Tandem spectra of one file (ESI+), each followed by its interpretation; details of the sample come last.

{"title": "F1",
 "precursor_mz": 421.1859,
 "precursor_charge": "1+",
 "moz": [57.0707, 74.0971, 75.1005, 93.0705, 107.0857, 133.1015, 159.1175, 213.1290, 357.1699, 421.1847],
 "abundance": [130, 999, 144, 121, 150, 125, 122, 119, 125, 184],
 "ion": ["C4H9+", "", "", "C7H9+", "C8H11+", "C10H13+", "C12H15+", "C15H17O+", "C21H25O5+ (CH2O2 + H2O lost)", "C22H29O8+ (precursor)"]}
Interpretation: C22H29O8+; most likely C22H28O8 as [M+H]+. No structure assigned. Estimated probability 0.74. It comes off at 6.1 min.
Structure candidates for C22H28O8 [M+H]+, most likely first: 0.17 Eupacunoxin, C=C1C(=O)OC2C=C(C)C(OC(C)=O)CC(O)C(C)=CC(OC(=O)C3(C)OC3C)C12 | 0.14 eupalinin C, C=C1C(=O)OC2C=C(C)C(OC(C)=O)CC3OC3(C)CC(OC(=O)C(=CC)CO)C12 | 0.07 C=C1C(=O)OC2C=C(C)C(OC(=O)C(=CC)CO)CC3OC3(C)CC(OC(C)=O)C12 | 0.04 C=C1C(=O)OC2C=C(C)C(OC(C)=O)CC3OC3(C)CC(OC(=O)C(C)=CCO)C12 | 0.58 something else

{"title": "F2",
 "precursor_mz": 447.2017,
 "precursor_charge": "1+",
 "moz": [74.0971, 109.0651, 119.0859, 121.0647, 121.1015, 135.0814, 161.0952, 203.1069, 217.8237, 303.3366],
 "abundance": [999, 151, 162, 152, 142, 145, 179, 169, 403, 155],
 "ion": ["", "C7H9O+", "C9H11+", "C8H9O+", "C9H13+", "C9H11O+", "", "C13H15O2+", "", ""]}
Interpretation: Best ion formula, uncertain: C24H31O8+. Estimated probability 0.81. It comes off at 6.2 min.

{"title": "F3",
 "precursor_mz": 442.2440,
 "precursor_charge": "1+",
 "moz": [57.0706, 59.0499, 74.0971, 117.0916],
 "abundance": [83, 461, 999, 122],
 "ion": ["C4H9+", "C3H7O+", "", "C6H13O2+"]}
Interpretation: Best ion formula, uncertain: C22H36NO8+. The call may need more than this one scan. Estimated probability 0.55. It comes off at 6.2 min.

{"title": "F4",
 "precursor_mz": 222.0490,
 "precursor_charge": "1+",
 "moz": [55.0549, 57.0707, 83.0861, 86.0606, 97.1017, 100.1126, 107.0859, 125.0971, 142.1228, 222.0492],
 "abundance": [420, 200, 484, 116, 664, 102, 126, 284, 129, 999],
 "ion": ["C4H7+", "C4H9+", "C6H11+", "C4H8NO+", "C7H13+", "C6H14N+", "C8H11+", "", "C8H16NO+ (HBr lost)", "C8H17BrNO+ (precursor)"]}
Interpretation: C8H17BrNO+; most likely C8H16BrNO as [M+H]+. No structure assigned. Estimated probability 0.88. It comes off at 6.2 min.
Structure candidates for C8H16BrNO [M+H]+, most likely first: 0.50 8-bromooctanamide, NC(=O)CCCCCCCBr | 0.50 something else

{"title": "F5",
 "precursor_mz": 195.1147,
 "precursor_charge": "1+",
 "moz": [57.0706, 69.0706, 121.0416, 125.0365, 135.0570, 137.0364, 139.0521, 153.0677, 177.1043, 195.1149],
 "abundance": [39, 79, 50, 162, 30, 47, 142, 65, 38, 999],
 "ion": ["C4H9+", "C5H9+", "", "C3H10O3P+ (C5H10 lost)", "", "C4H10O3P+ (C4H10 lost)", "C4H12O3P+ (C4H8 lost)", "C5H14O3P+ (C3H6 lost)", "", "C8H20O3P+ (precursor)"]}
Interpretation: Tentatively Octylphosphonic acid, CCCCCCCCP(=O)(O)O or a related isomer (C8H19O3P, [M+H]+). Class: Organic phosphonic acids and derivatives. Estimated probability 0.62. It comes off at 6.2 min.
Structure candidates for C8H19O3P [M+H]+, most likely first: 0.42 Octylphosphonic acid, CCCCCCCCP(=O)(O)O | 0.58 something else

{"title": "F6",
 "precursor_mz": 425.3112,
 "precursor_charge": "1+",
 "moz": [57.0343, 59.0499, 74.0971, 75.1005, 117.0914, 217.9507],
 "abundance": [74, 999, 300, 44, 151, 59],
 "ion": ["C3H5O+", "C3H7O+", "", "", "C6H13O2+", ""]}
Interpretation: Tentatively CC(O)COCC(C)OCC(C)OCC(C)OCC(C)OCC(C)OCC(C)O or a related isomer (C21H44O8, [M+H]+). Estimated probability 0.52. It comes off at 6.2 min.
Structure candidates for C21H44O8 [M+H]+, most likely first: 0.30 PPG (7), CC(O)COC(C)COC(C)COC(C)COC(C)COC(C)COC(C)CO | 0.04 CC(O)COCC(C)OCC(C)OCC(C)OCC(C)OCC(C)OCC(C)O | 0.66 something else

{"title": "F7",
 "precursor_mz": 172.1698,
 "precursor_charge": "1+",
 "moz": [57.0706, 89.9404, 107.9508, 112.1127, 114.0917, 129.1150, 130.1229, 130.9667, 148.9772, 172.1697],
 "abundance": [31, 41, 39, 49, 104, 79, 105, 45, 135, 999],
 "ion": ["C4H9+", "", "", "C7H14N+ (C3H8O lost)", "C6H12NO+ (C4H10 lost)", "", "C7H16NO+ (C3H6 lost)", "", "", "C10H22NO+ (precursor)"]}
Interpretation: Ion formula C10H22NO+; adduct and structure open. Estimated probability 0.98. It comes off at 6.3 min.

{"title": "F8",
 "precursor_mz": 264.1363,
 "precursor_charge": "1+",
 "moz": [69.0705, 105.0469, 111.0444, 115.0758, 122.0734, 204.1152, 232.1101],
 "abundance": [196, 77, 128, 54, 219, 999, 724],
 "ion": ["C5H9+", "C5H10Cl+", "C6H7O2+", "C6H11O2+", "C5H13ClN+", "C10H19ClNO+ (C2H4O2 lost)", "C11H19ClNO2+ (CH4O lost)"]}
Interpretation: Best ion formula, uncertain: C12H23ClNO3+. Estimated probability 0.60. It comes off at 6.3 min.

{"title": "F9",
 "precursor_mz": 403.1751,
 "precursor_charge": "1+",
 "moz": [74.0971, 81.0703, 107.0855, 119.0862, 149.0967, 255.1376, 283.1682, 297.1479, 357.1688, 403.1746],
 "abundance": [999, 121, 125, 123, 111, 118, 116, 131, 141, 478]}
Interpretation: C22H27O7+; most likely C22H26O7 as [M+H]+. No structure assigned. It comes off at 6.4 min.

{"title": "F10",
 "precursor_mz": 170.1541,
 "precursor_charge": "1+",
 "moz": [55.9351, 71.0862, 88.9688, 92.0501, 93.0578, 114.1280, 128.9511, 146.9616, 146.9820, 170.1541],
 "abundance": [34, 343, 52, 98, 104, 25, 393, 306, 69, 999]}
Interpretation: Ion formula C10H20NO+; adduct and structure open. Possibly formed in the source. It comes off at 6.4 min.

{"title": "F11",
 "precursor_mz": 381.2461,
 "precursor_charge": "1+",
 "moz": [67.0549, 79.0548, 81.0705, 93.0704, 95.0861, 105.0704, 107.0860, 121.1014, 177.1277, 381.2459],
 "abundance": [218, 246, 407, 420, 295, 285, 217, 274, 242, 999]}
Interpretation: By mass alone: 121.1014 C9H13+, 107.0860 C8H11+, 105.0704 C8H9+, 95.0861 C7H11+, 93.0704 C7H9+, 81.0705 C6H9+, 79.0548 C6H7+, 67.0549 C5H7+. Formula: undetermined. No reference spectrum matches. It comes off at 6.4 min.

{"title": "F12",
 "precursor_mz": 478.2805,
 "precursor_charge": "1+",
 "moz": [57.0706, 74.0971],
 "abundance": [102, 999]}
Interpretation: Tentative formulas, best first: C26H40NO7+, score 0.51. If C26H40NO7+: fragments: 74.0971 C4H12N+, 57.0706 C4H9+. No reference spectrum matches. It comes off at 6.4 min.

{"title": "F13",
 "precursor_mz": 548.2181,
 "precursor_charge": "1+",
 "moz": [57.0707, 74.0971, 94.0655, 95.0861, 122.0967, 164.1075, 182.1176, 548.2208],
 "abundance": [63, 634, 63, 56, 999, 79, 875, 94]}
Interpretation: By mass alone: 164.1075 C10H14NO+, 122.0967 C8H12N+, 95.0861 C7H11+, 94.0655 C6H8N+, 74.0971 C4H12N+. Tentative formulas, best first: C20H38NO16+, score 0.46; C33H30N3O5+, score 0.14. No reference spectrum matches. It comes off at 6.5 min.

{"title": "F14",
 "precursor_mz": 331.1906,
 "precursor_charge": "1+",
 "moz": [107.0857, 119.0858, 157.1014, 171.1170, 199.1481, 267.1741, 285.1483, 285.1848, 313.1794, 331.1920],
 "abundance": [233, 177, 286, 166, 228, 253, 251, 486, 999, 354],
 "ion": ["C8H11+", "C9H11+", "C12H13+", "C13H15+", "C15H19+", "", "", "", "", "C20H27O4+ (precursor)"]}
Interpretation: Ion formula C20H27O4+; adduct and structure open. Estimated probability 1.00. It comes off at 6.5 min.

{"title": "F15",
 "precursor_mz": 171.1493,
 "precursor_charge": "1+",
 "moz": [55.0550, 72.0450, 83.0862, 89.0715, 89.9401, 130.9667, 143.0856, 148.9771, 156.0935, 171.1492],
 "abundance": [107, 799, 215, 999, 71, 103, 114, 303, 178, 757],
 "ion": ["C4H7+", "C3H6NO+ (C6H13N lost)", "C6H11+ (C3H8N2O lost)", "C3H9N2O+ (C6H10 lost)", "", "", "", "", "", "C9H19N2O+ (precursor)"]}
Interpretation: [M+H]+ of C9H18N2O; best candidate, uncertain: 3-Cyclohexyl-1,1-dimethylurea, CN(C)C(=O)NC1CCCCC1. Estimated probability 0.55. It comes off at 6.5 min.
Structure candidates for C9H18N2O [M+H]+, most likely first: 0.55 3-Cyclohexyl-1,1-dimethylurea, CN(C)C(=O)NC1CCCCC1 | 0.45 something else

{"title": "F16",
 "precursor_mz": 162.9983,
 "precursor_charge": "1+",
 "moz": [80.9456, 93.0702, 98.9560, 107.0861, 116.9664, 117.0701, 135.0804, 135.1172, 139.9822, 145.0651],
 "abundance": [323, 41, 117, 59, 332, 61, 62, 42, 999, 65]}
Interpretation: Likely inorganic or metal-containing ion. This scan alone may not settle the call. Estimated probability 0.78. It comes off at 6.5 min.

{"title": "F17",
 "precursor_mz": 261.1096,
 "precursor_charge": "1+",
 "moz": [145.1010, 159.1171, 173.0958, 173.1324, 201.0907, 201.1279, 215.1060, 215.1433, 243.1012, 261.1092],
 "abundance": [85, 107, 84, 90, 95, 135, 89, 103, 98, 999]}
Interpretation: Best ion formula, uncertain: C13H18NaO4+. This scan alone may not settle the call. It comes off at 6.5 min.

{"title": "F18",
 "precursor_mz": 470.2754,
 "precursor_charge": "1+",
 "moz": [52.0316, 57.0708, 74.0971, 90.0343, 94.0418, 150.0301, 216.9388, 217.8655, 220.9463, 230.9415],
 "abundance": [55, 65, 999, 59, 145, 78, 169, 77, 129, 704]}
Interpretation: By mass alone: 150.0301 C6H4N3O2+, 90.0343 C6H4N+, 74.0971 C4H12N+. Formula: undetermined. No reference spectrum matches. It comes off at 6.6 min.

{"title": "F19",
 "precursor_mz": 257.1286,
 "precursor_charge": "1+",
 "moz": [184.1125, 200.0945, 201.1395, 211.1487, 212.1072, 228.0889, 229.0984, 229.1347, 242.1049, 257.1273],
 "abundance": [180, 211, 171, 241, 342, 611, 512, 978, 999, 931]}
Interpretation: Mass differences fit CO to 229.1347, C2H4 to 229.0984, CH3NO to 212.1072. Formula: undetermined. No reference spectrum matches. It comes off at 6.6 min.

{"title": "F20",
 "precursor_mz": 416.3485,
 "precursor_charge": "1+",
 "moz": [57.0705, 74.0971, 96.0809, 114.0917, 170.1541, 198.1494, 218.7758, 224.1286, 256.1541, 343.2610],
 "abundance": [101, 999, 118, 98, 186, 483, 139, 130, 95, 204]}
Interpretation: Tentative formulas, best first: C22H46N3O4+, score 0.84. Top candidate: [M+H]+ of C22H45N3O4. If C22H46N3O4+: main product ions: 343.2610 C18H35N2O4+, 224.1286 C12H18NO3+, 198.1494 C11H20NO2+, 170.1541 C10H20NO+, 114.0917 C6H12NO+, 96.0809 C6H10N+, 74.0971 C4H12N+, 57.0705 C4H9+. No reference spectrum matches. It comes off at 6.6 min.

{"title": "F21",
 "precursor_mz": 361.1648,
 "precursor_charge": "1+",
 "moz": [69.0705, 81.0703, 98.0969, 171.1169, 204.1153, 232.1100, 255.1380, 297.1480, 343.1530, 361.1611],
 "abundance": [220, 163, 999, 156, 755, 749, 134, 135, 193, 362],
 "ion": ["C5H9+", "C6H9+", "", "C13H15+", "C13H16O2+•", "C14H16O3+•", "C17H19O2+", "", "", ""]}
Interpretation: Best ion formula, uncertain: C20H25O6+. Estimated probability 0.56. It comes off at 6.7 min.

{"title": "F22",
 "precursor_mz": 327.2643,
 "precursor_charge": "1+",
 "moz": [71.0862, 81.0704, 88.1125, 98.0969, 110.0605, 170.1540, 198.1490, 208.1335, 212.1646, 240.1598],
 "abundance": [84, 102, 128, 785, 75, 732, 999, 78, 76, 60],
 "ion": ["C5H11+", "C6H9+", "C5H14N+", "C6H12N+", "C6H8NO+", "C10H20NO+", "C11H20NO2+", "", "C12H22NO2+", "C13H22NO3+ (C5H13N lost)"]}
Interpretation: C18H35N2O3+; most likely C18H34N2O3 as [M+H]+. No structure assigned. Estimated probability 0.89. It comes off at 6.7 min.

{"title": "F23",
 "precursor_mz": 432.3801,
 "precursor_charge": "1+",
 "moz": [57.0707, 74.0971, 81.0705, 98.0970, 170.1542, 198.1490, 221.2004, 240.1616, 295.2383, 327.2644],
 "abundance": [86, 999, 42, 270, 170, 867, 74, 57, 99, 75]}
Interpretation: Tentative formulas, best first: C23H50N3O4+, score 0.75. Top candidate: [M+H]+ of C23H49N3O4. If C23H50N3O4+: main product ions: 198.1490 C11H20NO2+, 170.1542 C10H20NO+, 98.0970 C6H12N+, 81.0705 C6H9+, 74.0971 C4H12N+, 57.0707 C4H9+. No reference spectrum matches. It comes off at 6.7 min.

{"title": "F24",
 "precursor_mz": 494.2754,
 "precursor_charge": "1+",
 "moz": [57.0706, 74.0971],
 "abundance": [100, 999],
 "ion": ["C4H9+", "C4H12N+"]}
Interpretation: Best ion formula, uncertain: C26H40NO8+. This scan alone may not settle the call. Estimated probability 0.87. It comes off at 6.8 min.

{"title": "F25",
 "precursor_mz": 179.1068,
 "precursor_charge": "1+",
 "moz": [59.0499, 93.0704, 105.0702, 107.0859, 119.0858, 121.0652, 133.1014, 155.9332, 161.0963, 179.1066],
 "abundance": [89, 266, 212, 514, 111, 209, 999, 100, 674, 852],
 "ion": ["C3H7O+", "C7H9+ (C4H6O2 lost)", "C8H9+ (C3H6O2 lost)", "C8H11+ (C3H4O2 lost)", "C9H11+ (C2H4O2 lost)", "C8H9O+ (C3H6O lost)", "C10H13+ (CH2O2 lost)", "", "C11H13O+ (H2O lost)", "C11H15O2+ (precursor)"]}
Interpretation: C11H15O2+; most likely C11H14O2 as [M+H]+. No structure assigned. Estimated probability 0.76. It comes off at 6.8 min.
Structure candidates, most likely first: 0.19 Loliolide, CC1(C)CC(O)CC2(C)OC(=O)C=C12 as [M+H-H2O]+ | 0.04 4a,7-dimethyl-6,8a-dihydro-5H-chromen-2-one, CC1=CC2OC(=O)C=CC2(C)CC1 as [M+H]+ | 0.77 something else

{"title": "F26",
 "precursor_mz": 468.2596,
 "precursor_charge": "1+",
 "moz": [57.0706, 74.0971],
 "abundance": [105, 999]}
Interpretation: By mass alone: 74.0971 C4H12N+. Tentative formulas, best first: C24H38NO8+, score 0.33. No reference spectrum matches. It comes off at 6.9 min.

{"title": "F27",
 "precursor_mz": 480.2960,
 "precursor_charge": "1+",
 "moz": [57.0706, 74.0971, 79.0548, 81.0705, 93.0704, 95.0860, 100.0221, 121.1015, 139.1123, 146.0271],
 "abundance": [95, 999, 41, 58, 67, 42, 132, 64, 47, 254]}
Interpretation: By mass alone: 121.1015 C9H13+, 93.0704 C7H9+, 81.0705 C6H9+, 74.0971 C4H12N+. Tentative formulas, best first: C26H42NO7+, score 0.43. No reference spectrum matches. It comes off at 6.9 min.

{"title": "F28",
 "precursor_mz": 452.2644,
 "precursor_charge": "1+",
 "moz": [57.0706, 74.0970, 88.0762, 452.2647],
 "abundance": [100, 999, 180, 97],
 "ion": ["C4H9+", "C4H12N+", "C4H10NO+", "C24H38NO7+ (precursor)"]}
Interpretation: Best ion formula, uncertain: C24H38NO7+. Estimated probability 0.83. It comes off at 6.9 min.

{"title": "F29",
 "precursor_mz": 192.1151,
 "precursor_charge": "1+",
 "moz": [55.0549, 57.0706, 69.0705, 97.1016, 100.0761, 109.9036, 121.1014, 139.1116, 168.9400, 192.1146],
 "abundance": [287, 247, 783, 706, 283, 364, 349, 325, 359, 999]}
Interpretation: By mass alone: 121.1014 C9H13+, 100.0761 C5H10NO+, 97.1016 C7H13+, 69.0705 C5H9+, 55.0549 C4H7+. Formula: undetermined. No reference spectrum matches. It comes off at 6.9 min.

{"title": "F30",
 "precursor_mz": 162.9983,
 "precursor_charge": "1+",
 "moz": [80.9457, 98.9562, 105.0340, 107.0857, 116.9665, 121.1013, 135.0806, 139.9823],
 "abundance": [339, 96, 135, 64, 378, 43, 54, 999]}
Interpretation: Likely inorganic or metal-containing ion. This scan alone may not settle the call. Estimated probability 0.78. It comes off at 6.9 min.

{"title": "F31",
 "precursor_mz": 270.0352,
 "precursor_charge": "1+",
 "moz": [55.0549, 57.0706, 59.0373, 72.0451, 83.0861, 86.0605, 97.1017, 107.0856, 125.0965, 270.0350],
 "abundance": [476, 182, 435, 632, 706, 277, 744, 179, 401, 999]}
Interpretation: Tentative formulas, best first: C12H13ClNO2S+, score 0.80. Top candidate: [M+H]+ of C12H12ClNO2S. If C12H13ClNO2S+: peaks explained: 107.0856 C8H11+, 86.0605 C4H8NO+, 83.0861 C6H11+, 72.0451 C3H6NO+, 57.0706 C4H9+, 55.0549 C4H7+. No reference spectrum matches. It comes off at 7.0 min.

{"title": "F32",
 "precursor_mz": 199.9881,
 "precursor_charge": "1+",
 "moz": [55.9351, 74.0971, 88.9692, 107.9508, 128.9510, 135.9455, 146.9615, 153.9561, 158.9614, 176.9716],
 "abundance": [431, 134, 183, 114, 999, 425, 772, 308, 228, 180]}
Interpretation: Likely inorganic or metal-containing ion. Estimated probability 0.80. It comes off at 7.0 min.

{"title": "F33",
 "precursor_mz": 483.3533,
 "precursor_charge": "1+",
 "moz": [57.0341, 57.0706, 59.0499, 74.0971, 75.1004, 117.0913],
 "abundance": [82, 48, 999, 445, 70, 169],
 "ion": ["C3H5O+", "C4H9+", "C3H7O+", "", "", "C6H13O2+"]}
Interpretation: Likely PPG (8), CC(O)COC(C)COC(C)COC(C)COC(C)COC(C)COC(C)COC(C)CO or a close isomer (C24H50O9, [M+H]+). Class: Organooxygen compounds. Estimated probability 0.78. It comes off at 7.0 min.
Structure candidates for C24H50O9 [M+H]+, most likely first: 0.42 PPG (8), CC(O)COC(C)COC(C)COC(C)COC(C)COC(C)COC(C)COC(C)CO | 0.06 CC(O)COC(C)COC(C)COC(C)COCC(C)OCC(C)OCC(C)OCC(C)O | 0.52 something else

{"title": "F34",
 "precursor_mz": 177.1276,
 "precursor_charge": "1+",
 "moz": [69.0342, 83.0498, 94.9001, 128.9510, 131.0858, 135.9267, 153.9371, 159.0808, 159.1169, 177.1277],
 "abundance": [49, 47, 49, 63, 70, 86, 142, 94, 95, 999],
 "ion": ["C4H5O+", "C5H7O+ (C7H10 lost)", "", "", "C10H11+ (C2H6O lost)", "", "", "", "C12H15+ (H2O lost)", "C12H17O+ (precursor)"]}
Interpretation: C12H17O+; most likely C12H16O as [M+H]+. No structure assigned. Estimated probability 0.84. It comes off at 7.1 min.

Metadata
Source given for the study: environmental samples
Mass spectrometer: Q Exactive HF
Preparation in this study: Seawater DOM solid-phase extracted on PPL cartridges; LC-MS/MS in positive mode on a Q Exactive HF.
Setting: incubation experiment E3
Method: LC-MS/MS positive mode, Q Exactive HF
Extract: PPL solid-phase extraction
Material: seawater dissolved organic matter
Title: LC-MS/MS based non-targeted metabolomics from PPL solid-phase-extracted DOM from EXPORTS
Tags: DOM, LC-MS/MS
